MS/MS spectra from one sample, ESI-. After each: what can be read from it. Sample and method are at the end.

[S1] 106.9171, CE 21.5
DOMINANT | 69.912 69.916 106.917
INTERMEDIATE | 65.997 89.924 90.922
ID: Reads as inorganic or metal-containing ion. Retention 331 s.

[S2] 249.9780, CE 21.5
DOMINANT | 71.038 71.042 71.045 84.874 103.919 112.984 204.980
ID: Reads as inorganic or metal-containing ion. This scan alone may not settle the call. The spectrum may be mixed. Retention 331 s.

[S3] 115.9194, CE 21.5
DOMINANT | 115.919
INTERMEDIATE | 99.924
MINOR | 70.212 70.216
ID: Reads as inorganic or metal-containing ion. This scan alone may not settle the call. Retention 331 s.

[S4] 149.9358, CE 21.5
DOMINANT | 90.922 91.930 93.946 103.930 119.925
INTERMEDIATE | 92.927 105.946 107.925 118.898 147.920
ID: Reads as inorganic or metal-containing ion. Retention 331 s.

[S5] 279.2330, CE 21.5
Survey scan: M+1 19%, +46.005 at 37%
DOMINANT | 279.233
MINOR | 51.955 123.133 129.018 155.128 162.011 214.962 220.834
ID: Tentative composition C18H31O2-. Retention 332 s.

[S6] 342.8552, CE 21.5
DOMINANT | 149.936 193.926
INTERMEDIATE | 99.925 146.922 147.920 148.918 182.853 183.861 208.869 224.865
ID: Reads as inorganic or metal-containing ion. Retention 332 s.

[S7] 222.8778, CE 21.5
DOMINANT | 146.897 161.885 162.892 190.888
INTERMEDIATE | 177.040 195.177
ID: Reads as inorganic or metal-containing ion. Retention 332 s.

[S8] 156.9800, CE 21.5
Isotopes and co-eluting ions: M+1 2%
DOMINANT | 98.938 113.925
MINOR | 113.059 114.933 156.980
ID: Reads as inorganic or metal-containing ion. Retention 333 s.

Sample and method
Organism: Solanum lycopersicum
MS platform: Thermo Q Exactive Plus Orbitrap
Study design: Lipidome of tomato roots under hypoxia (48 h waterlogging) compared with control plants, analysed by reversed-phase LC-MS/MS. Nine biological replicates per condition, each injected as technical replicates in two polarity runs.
Sample metadata: treatment: control (no waterlogging); method: C30 reversed phase, negative mode; material: roots; extract: isopropanol/chloroform/methanol lipid extraction; strain: Moneymaker
Study: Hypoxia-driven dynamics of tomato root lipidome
